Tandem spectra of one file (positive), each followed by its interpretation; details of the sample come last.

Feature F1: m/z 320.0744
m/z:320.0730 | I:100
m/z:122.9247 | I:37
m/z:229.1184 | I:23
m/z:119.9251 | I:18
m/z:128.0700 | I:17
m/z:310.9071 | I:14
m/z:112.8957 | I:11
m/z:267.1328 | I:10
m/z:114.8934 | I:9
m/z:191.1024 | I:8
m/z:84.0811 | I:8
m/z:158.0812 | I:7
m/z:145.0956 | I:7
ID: Composition C10H19KNO8+; not identified further. Another ion of the same compound would help confirm this. RT 17 s.

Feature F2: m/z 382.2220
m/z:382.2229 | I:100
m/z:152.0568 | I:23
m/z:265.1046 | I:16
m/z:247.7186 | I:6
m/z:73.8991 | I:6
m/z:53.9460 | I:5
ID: Ion formula probably C20H32NO6+. A better scan would help confirm this. RT 162 s.

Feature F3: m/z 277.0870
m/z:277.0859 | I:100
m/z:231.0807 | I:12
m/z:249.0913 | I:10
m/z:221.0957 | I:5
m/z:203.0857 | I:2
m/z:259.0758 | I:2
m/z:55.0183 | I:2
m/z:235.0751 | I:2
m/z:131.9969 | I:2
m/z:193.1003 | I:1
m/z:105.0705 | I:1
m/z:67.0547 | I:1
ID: C18H13O3+; most likely C18H12O3 as [M+H]+. No structure assigned. (p = 0.77). RT 203 s.
Fragment ions: 55.0183 = C3H3O+ | 203.0857 = C16H11+ | 221.0957 = C16H13O+ | 231.0807 = C17H11O+ | 235.0751 = C16H11O2+ | 249.0913 = C17H13O2+ | 259.0758 = C18H11O2+ | 277.0859 = precursor
Structure candidates for C18H12O3 [M+H]+, most likely first: Tanshinone I, Cc1coc2c1C(=O)C(=O)c1c-2ccc2c(C)cccc12 (0.25) | not listed (0.75)

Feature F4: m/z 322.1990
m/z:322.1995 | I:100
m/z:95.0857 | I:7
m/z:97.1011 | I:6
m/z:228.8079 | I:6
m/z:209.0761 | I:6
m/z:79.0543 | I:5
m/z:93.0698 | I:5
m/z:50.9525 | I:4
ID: [M+Na]+ of C16H29NO4; a weak lead is 3-hydroxy-C12 homoserine lactone, CCCCCCCCCC(O)CC(=O)NC1CCOC1=O or something close to it. (p = 0.57). RT 243 s.
Fragment ions: 79.0543 = C6H7+ | 93.0698 = C7H9+ | 95.0857 = C7H11+ | 97.1011 = C7H13+ | 322.1995 = precursor

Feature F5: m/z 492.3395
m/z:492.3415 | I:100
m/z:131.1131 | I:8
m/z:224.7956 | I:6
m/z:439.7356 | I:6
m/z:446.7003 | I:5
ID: Ion formula probably C25H47N3NaO5+. Another ion of the same compound would help confirm this. RT 268 s.

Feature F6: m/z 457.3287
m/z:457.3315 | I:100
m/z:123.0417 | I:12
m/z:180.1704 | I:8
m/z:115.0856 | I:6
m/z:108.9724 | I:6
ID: Ion formula probably C27H46NaO4+. A better scan would help confirm this. RT 337 s.

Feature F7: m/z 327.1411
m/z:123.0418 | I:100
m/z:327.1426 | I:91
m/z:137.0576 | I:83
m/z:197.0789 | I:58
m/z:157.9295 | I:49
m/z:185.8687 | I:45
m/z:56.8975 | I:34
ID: C14H24NaO7+; most likely C14H24O7 as [M+Na]+. No structure assigned. A better scan would help confirm this. (p = 0.80). RT 451 s.
Fragment ions: 123.0418 = C5H8NaO2+ | 137.0576 = C6H10NaO2+ | 197.0789 = C8H14NaO4+ | 327.1426 = precursor

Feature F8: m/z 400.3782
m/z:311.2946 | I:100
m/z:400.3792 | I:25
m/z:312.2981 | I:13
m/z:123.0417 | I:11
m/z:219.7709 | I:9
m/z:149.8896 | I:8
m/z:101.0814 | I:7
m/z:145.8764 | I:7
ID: Ion formula probably C24H50NO3+. (p = 0.75). RT 472 s.
Fragment ions: 311.2946 = C20H39O2+ | 400.3792 = precursor

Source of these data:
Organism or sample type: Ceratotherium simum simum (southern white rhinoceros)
Acquired on: Q Exactive
Method: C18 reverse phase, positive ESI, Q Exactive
Sex: female
Health: healthy
Material: feces
Setting: zoo
Extract: methanol-water (1:1)
Latitude and longitude as deposited: 32.88 N, 117.23 W
Project: SD Zoo - Rhino fecal samples 2019
Keywords: Rhino, fecal
